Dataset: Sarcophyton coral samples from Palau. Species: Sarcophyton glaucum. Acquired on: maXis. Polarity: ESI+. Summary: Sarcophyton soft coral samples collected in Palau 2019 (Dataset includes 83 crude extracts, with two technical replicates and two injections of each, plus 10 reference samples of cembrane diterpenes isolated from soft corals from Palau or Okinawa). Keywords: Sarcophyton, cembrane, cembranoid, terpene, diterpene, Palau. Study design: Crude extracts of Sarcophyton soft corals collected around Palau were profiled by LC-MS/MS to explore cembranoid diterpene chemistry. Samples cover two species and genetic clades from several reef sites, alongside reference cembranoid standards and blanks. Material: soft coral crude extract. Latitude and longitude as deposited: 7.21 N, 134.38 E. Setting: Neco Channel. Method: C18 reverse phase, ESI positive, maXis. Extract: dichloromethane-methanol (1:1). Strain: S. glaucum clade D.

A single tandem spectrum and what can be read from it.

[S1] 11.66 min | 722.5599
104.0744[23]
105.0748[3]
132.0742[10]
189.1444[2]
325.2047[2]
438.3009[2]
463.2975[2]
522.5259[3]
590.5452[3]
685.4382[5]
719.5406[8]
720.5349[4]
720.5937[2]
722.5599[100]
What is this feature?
No confident formula. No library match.
